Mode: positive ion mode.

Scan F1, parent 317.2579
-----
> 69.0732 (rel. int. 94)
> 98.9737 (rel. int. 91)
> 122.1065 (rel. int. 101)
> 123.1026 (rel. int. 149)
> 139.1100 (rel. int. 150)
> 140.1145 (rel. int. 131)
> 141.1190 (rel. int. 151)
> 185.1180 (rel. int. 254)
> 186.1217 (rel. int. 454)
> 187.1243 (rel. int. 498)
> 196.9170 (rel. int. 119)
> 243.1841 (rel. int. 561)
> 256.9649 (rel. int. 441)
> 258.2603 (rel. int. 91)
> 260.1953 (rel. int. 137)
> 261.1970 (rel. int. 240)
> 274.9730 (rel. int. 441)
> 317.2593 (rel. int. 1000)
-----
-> Best ion formula, uncertain: C20H33N2O+. Observed at 2.4 min.

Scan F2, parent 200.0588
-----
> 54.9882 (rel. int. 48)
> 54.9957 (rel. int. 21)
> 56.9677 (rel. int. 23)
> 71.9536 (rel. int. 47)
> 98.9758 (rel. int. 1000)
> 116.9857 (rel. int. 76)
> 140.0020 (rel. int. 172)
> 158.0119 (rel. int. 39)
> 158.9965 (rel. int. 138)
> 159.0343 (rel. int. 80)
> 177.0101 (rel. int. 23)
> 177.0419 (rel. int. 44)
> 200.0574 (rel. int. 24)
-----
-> Likely calcium adduct ion: CaC7H14NO3+. Observed at 1.5 min.

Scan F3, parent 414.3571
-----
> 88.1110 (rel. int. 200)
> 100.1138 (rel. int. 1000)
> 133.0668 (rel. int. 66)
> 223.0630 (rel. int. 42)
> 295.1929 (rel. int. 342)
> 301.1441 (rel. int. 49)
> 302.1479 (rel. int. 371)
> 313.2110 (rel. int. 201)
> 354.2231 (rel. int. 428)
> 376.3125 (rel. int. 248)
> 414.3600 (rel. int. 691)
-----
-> Best ion formula, uncertain: C24H48NO4+. Observed at 2.4 min.

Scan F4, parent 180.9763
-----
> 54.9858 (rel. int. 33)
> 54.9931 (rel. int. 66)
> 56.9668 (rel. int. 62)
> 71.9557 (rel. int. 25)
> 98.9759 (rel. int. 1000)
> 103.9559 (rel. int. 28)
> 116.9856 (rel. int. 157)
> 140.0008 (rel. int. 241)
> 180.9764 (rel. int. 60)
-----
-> Likely inorganic or metal-containing ion. Observed at 5.0 min.

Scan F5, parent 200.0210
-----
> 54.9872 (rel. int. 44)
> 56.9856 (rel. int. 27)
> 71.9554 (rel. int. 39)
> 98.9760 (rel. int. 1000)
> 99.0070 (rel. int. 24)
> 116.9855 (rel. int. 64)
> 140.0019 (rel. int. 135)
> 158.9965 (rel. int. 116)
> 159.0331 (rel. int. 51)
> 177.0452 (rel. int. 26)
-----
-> Likely calcium adduct ion: CaC6H10NO4+. Observed at 1.1 min.

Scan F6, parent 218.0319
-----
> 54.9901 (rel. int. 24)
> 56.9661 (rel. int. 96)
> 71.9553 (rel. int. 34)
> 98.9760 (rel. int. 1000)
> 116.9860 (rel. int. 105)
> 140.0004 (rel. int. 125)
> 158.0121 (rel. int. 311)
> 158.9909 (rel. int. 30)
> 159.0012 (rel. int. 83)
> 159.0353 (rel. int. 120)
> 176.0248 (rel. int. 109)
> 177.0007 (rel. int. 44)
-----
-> Likely calcium adduct ion: CaC6H12NO5+. Observed at 5.1 min.

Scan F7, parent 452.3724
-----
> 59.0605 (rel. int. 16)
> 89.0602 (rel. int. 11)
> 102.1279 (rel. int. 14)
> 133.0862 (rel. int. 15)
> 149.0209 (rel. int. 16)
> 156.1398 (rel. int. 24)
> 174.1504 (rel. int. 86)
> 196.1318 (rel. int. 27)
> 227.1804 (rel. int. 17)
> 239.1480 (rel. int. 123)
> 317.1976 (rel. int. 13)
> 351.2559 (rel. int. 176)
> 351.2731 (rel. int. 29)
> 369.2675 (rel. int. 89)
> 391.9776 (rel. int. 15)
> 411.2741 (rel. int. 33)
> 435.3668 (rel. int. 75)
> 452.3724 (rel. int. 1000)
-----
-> Best ion formula, uncertain: C25H51NNaO4+. This ion alone may not settle the call. Observed at 4.3 min.

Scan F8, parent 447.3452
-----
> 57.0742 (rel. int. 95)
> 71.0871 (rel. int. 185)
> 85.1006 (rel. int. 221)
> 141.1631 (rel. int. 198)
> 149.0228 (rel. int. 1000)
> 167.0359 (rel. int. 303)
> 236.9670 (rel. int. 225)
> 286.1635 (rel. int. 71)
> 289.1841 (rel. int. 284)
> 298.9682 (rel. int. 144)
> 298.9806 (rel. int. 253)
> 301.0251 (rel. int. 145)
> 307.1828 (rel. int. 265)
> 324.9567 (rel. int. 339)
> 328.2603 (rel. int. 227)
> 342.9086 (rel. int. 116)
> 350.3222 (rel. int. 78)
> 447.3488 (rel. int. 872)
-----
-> Likely formula C28H46O4 ([M+H]+, ion C28H47O4+). Observed at 5.2 min.

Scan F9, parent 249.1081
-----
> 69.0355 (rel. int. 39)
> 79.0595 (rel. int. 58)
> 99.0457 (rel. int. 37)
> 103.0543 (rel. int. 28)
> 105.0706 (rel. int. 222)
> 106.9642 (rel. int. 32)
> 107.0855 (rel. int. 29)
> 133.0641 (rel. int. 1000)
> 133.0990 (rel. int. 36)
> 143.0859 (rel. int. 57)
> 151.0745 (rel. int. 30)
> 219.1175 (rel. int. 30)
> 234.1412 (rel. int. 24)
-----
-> Low-mass fragments fit 105.0706 C8H9+. Candidate ion formulas, none certain: C9H17N2O6+ 0.24. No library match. Observed at 1.4 min.

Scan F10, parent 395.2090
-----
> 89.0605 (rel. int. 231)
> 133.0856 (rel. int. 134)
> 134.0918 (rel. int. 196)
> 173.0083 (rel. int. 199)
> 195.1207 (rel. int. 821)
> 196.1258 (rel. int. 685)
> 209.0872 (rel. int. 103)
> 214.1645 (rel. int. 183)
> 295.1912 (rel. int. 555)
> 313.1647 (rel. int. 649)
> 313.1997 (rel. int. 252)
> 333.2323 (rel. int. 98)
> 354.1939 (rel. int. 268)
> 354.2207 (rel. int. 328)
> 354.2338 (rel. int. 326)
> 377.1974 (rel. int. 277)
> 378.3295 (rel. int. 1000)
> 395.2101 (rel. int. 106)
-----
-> Mass differences fit H2O to 377.1974. Low-mass fragments fit 89.0605 C4H9O2+. Often a marker: 89.0605 (polyethylene glycol unit); isomers are possible. No confident formula. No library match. Observed at 2.3 min.

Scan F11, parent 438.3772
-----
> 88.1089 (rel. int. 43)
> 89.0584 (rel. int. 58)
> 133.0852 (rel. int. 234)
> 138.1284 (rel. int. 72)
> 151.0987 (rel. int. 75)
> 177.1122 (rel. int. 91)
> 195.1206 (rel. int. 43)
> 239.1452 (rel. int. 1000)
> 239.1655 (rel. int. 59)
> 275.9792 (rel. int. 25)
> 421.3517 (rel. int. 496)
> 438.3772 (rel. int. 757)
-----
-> Likely formula C23H48O6 ([M+NH4]+, ion C23H52NO6+). Observed at 1.6 min.

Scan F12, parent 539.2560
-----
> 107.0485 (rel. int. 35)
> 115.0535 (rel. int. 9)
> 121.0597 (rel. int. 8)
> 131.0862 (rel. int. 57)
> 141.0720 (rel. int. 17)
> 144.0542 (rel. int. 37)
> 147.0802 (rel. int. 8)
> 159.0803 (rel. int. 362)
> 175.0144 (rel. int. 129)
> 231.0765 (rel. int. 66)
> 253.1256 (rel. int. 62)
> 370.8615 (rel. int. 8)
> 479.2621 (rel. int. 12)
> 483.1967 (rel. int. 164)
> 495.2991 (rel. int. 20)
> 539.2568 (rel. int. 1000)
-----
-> Mass differences fit C4H8 to 483.1967. Low-mass fragments fit 131.0862 C10H11+. No confident formula. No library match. Observed at 2.9 min.

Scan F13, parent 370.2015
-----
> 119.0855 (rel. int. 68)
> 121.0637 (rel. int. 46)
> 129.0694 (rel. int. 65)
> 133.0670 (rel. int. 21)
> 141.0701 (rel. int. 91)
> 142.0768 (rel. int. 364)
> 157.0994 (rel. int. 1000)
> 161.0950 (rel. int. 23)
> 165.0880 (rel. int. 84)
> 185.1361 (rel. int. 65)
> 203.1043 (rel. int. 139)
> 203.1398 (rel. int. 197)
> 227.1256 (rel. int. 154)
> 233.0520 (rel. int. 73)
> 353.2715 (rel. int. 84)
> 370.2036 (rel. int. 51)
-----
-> Best ion formula, uncertain: C22H28NO4+. This ion alone may not settle the call. Some main peaks are unassigned, so the spectrum may be mixed. Observed at 1.6 min.

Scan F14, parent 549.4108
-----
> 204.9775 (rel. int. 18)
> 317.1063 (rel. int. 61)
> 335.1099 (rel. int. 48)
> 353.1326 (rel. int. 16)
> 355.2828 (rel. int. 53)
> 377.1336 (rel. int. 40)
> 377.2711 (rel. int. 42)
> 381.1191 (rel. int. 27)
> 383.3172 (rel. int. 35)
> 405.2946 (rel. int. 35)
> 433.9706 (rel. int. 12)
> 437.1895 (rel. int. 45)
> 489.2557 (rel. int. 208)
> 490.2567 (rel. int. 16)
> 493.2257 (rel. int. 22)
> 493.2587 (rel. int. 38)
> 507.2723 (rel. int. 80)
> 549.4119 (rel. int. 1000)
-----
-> Composition C31H58NaO6+; not identified further. This ion alone may not settle the call. Observed at 5.1 min.

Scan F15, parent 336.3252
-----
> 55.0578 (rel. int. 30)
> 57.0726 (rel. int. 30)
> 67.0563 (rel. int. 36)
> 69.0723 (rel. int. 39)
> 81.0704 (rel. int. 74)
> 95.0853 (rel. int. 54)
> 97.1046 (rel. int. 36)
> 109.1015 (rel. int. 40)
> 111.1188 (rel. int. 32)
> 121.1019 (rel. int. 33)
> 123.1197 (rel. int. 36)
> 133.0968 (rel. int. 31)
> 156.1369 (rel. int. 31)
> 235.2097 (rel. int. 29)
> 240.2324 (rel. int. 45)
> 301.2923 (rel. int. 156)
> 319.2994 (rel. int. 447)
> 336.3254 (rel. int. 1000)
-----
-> Likely formula C22H41NO ([M+H]+, ion C22H42NO+). Observed at 3.9 min.
Assigned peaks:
  m/z 81.0704 C6H9+
  m/z 95.0853 C7H11+
  m/z 109.1015 C8H13+
  m/z 121.1019 C9H13+
  m/z 240.2324 C15H30NO+
  m/z 319.2994 C22H39O+
  m/z 336.3254 precursor

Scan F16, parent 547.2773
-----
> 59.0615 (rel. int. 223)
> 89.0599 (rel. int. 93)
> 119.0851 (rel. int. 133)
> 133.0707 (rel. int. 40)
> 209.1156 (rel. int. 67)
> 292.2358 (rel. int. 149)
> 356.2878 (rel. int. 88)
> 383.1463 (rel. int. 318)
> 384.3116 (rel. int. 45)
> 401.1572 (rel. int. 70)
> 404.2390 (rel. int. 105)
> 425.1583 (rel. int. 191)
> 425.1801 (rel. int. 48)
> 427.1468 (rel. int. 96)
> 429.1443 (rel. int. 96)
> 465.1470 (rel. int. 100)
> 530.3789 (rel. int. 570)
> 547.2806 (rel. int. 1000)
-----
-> Low-mass fragments fit 119.0851 C9H11+, 89.0599 C4H9O2+, 59.0615 C2H7N2+. Often a marker: 89.0599 (polyethylene glycol unit); isomers are possible. No confident formula. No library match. Observed at 1.5 min.

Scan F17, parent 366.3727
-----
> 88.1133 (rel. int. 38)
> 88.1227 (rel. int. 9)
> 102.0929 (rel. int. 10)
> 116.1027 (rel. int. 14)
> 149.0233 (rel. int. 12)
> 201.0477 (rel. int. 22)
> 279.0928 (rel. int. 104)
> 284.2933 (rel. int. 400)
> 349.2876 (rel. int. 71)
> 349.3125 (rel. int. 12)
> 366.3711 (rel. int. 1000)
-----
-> Likely formula C24H47NO ([M+H]+, ion C24H48NO+). Observed at 5.2 min.
Candidates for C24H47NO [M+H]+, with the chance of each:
  N-cyclohexyloctadecanamide, CCCCCCCCCCCCCCCCCC(=O)NC1CCCCC1: 0.51
  amylamine-C19:1, CCCCCCCCC=CCCCCCCCCC(=O)NCCCCC: 0.05
  other: 0.44
Assigned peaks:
  m/z 284.2933 C18H38NO+
  m/z 366.3711 precursor

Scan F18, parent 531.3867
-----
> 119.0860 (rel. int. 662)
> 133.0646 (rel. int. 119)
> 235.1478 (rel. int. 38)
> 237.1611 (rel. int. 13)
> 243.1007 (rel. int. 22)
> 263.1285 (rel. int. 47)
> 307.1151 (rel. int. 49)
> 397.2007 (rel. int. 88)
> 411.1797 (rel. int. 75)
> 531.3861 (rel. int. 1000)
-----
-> Likely formula C27H56O8 ([M+Na]+, ion C27H56NaO8+). Class: Organooxygen compounds. This ion alone may not settle the call. Observed at 2.1 min.
Assigned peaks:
  m/z 119.0860 C9H11+
  m/z 133.0646 C9H9O+
  m/z 531.3861 precursor

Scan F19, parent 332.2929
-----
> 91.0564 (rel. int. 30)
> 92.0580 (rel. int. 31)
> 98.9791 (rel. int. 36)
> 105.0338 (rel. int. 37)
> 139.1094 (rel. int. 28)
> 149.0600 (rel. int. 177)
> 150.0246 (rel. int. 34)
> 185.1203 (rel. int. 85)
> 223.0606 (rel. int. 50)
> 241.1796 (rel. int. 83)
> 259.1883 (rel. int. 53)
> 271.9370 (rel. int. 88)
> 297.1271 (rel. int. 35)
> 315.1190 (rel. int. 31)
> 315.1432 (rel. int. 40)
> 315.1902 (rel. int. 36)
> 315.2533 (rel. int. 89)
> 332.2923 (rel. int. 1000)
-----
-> Best ion formula, uncertain: C20H39NNaO+. This ion alone may not settle the call. Observed at 3.6 min.

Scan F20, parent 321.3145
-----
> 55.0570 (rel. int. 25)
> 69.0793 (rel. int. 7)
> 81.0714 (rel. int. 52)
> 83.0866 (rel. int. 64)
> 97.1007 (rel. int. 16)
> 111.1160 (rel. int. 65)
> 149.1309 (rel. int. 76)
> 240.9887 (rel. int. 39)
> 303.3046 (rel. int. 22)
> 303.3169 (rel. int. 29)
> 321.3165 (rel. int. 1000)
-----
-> Best ion formula, uncertain: C22H41O+. A better scan would help confirm this. Observed at 4.5 min.

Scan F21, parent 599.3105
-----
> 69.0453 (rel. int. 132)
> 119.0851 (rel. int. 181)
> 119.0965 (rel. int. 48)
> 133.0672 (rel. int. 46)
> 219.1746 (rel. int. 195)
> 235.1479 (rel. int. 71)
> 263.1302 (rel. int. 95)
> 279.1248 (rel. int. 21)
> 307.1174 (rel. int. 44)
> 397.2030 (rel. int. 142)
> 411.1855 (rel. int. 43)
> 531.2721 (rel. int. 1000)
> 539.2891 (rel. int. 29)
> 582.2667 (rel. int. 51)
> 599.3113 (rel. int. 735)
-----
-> Low-mass fragments fit 119.0851 C9H11+, 69.0453 C3H5N2+. No confident formula. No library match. Observed at 2.1 min.

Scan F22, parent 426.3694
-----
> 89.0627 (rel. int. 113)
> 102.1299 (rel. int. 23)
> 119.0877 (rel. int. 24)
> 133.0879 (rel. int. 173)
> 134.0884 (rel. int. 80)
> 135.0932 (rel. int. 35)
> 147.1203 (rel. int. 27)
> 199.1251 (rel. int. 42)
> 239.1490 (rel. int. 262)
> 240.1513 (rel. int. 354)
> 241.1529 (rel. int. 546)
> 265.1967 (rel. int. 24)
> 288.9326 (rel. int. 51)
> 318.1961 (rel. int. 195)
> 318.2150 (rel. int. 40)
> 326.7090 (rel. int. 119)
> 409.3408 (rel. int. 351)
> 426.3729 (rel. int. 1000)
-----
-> Best ion formula, uncertain: C22H50NO6+. The selected precursor is its M+2 isotope peak. Observed at 1.8 min.

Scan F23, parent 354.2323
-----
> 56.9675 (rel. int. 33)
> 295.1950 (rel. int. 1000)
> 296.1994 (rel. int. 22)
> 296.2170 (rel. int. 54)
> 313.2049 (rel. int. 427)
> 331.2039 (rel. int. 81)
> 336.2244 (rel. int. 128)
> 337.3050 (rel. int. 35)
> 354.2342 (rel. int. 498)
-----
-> No confident formula. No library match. Observed at 2.3 min.

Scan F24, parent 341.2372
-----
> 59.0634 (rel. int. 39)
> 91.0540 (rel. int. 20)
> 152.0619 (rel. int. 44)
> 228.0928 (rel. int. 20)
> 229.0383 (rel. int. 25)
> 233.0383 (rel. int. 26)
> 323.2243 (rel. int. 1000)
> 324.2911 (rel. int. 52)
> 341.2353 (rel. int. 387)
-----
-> Likely calcium adduct ion: CaC18H37O3+. Observed at 3.3 min.

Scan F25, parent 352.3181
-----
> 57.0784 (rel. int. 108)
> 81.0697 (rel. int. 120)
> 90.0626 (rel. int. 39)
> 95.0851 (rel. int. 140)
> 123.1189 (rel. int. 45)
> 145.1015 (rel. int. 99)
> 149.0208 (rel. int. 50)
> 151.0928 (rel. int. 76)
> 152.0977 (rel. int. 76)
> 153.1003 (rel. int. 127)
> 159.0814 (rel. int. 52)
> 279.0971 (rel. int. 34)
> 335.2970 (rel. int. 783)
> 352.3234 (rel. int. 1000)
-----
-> Low-mass fragments fit 145.1015 C11H13+, 95.0851 C7H11+, 81.0697 C6H9+. No confident formula. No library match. Observed at 2.3 min.

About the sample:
Organism: Homo sapiens
Sample metadata: method: positive mode; clinical group: epiretinal membrane; material: vitreous body
Dataset: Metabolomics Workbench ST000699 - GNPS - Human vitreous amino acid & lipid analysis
Tags: Metabolomics Workbench, ST000699, MS analysis
